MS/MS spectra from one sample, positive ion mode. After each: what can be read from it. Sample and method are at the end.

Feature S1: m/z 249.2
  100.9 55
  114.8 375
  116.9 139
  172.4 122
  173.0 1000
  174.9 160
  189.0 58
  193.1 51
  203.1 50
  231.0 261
Ion formula probably C13H29O4+. The call may need more than this one scan. RT 3435 s. Energy setting: 35.

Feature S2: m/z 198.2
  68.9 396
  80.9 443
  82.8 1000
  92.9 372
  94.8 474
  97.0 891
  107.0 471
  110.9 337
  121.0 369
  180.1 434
Ion formula probably C12H24NO+. The call may need more than this one scan. RT 3435 s. Energy setting: 35.

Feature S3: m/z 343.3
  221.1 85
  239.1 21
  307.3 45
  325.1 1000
Ion formula probably C20H39O2S+. The call may need more than this one scan. RT 3447 s. Energy setting: 35.

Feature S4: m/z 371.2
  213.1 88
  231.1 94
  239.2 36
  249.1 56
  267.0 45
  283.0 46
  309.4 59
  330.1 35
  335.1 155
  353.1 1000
Ion formula probably C19H31O7+. The call may need more than this one scan. RT 3457 s. Energy setting: 35.

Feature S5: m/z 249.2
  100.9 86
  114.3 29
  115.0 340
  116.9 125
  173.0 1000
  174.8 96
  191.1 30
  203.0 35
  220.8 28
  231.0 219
Ion formula probably C13H29O4+. The call may need more than this one scan. RT 3466 s. Energy setting: 35.

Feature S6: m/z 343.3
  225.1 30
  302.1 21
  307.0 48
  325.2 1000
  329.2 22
Ion formula probably C20H39O2S+. The call may need more than this one scan. RT 3483 s. Energy setting: 35.

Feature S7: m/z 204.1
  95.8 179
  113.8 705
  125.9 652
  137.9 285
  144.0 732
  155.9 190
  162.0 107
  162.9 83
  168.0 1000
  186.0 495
Ion formula probably C8H14NO5+. The call may need more than this one scan. RT 3503 s. Energy setting: 35.

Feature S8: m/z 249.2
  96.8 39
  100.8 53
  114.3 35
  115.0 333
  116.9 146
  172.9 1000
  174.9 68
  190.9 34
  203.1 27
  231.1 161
Ion formula probably C13H29O4+. The call may need more than this one scan. RT 3520 s. Energy setting: 35.

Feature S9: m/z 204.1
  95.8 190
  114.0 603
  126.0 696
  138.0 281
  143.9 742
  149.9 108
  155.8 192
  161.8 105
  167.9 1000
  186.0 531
Ion formula probably C8H14NO5+. The call may need more than this one scan. RT 3542 s. Energy setting: 35.

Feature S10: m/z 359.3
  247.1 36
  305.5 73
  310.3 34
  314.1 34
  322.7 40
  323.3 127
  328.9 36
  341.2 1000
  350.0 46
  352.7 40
Ion formula probably C23H35O3+. The call may need more than this one scan. RT 3561 s. Energy setting: 35.

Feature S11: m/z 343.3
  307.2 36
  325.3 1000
Ion formula probably C20H39O2S+. The call may need more than this one scan. RT 3572 s. Energy setting: 35.

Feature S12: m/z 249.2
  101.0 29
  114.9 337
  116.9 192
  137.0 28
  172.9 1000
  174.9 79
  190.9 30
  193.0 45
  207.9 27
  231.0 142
Ion formula probably C13H29O4+. The call may need more than this one scan. RT 3574 s. Energy setting: 35.

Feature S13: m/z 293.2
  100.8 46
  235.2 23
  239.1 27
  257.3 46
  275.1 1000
Ion formula probably C18H29O3+. The call may need more than this one scan. RT 3575 s. Energy setting: 35.

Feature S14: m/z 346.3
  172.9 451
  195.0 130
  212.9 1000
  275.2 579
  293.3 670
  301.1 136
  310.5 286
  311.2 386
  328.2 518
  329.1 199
Ion formula probably C18H36NO5+. The call may need more than this one scan. RT 3578 s. Energy setting: 35.

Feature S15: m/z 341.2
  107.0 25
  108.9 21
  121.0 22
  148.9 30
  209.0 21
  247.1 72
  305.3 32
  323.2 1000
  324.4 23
Ion formula probably C23H33O2+. The call may need more than this one scan. RT 3593 s. Energy setting: 35.

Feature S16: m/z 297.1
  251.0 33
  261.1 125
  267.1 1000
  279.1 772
Ion formula probably C18H17O4+. The call may need more than this one scan. RT 3593 s. Energy setting: 35.

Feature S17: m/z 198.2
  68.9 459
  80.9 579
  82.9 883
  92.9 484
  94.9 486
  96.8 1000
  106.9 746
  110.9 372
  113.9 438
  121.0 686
Ion formula probably C12H24NO+. The call may need more than this one scan. RT 3599 s. Energy setting: 35.

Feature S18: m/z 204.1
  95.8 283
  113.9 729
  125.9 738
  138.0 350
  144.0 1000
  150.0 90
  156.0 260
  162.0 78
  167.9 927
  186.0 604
Ion formula probably C8H14NO5+. The call may need more than this one scan. RT 3602 s. Energy setting: 35.

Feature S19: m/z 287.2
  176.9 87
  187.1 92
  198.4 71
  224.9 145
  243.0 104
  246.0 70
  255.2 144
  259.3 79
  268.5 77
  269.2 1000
Ion formula probably C16H31O4+. The call may need more than this one scan. RT 3612 s. Energy setting: 35.

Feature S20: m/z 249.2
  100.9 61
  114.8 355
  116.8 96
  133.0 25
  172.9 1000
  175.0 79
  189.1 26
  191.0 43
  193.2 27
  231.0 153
Ion formula probably C13H29O4+. The call may need more than this one scan. RT 3618 s. Energy setting: 35.

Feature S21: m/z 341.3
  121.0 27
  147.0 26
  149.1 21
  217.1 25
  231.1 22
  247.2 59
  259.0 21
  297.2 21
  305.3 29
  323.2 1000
Ion formula probably C23H33O2+. The call may need more than this one scan. RT 3621 s. Energy setting: 35.

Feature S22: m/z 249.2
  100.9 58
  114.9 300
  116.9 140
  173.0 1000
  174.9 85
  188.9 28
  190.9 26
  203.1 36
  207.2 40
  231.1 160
Ion formula probably C13H29O4+. The call may need more than this one scan. RT 3647 s. Energy setting: 35.

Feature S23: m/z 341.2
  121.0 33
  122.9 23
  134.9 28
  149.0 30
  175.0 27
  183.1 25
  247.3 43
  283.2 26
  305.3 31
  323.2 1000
Ion formula probably C23H33O2+. The call may need more than this one scan. RT 3647 s. Energy setting: 35.

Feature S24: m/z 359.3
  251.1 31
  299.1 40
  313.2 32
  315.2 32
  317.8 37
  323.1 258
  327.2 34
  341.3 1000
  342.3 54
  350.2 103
Ion formula probably C23H35O3+. The call may need more than this one scan. RT 3648 s. Energy setting: 35.

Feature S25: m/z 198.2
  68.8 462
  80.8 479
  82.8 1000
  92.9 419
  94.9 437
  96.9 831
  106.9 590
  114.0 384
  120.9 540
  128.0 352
Ion formula probably C12H24NO+. The call may need more than this one scan. RT 3658 s. Energy setting: 35.

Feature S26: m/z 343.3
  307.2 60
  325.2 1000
Ion formula probably C20H39O2S+. The call may need more than this one scan. RT 3666 s. Energy setting: 35.

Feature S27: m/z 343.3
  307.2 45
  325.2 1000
Ion formula probably C20H39O2S+. The call may need more than this one scan. RT 3694 s. Energy setting: 35.

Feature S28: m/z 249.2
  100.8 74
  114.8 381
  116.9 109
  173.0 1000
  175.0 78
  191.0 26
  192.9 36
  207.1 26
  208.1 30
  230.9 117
Ion formula probably C13H29O4+. The call may need more than this one scan. RT 3706 s. Energy setting: 35.

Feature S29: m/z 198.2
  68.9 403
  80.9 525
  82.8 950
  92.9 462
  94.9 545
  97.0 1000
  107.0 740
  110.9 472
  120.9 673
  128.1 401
Ion formula probably C12H24NO+. The call may need more than this one scan. RT 3710 s. Energy setting: 35.

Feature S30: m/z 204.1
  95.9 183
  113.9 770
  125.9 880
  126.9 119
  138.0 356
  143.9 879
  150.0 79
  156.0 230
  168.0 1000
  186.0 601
Ion formula probably C8H14NO5+. The call may need more than this one scan. RT 3719 s. Energy setting: 35.

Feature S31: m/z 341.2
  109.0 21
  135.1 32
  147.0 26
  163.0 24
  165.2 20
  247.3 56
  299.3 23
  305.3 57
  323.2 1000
Ion formula probably C23H33O2+. The call may need more than this one scan. RT 3732 s. Energy setting: 35.

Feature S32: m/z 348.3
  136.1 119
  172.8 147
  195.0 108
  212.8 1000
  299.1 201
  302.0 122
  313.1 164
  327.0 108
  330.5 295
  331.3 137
Ion formula probably C18H38NO5+. The call may need more than this one scan. RT 3736 s. Energy setting: 35.

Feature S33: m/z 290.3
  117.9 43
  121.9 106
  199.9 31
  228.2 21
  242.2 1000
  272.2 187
Ion formula probably C16H36NO3+. The call may need more than this one scan. RT 3736 s. Energy setting: 35.

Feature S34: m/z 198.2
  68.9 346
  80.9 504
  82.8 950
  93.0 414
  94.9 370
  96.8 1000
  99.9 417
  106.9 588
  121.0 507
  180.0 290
Ion formula probably C12H24NO+. The call may need more than this one scan. RT 3740 s. Energy setting: 35.

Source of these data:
Organisms in the study include: Daucus carota, Capsicum annuum, Malus pumila, Brassica oleracea var. italica
Mass spectrometer: LTQ-FT (Thermo Fisher Scientific)
Run details: isolate: KDRI2022_SE62_KP014; organism: Cucurbita maxima; tissue: fruit
Study: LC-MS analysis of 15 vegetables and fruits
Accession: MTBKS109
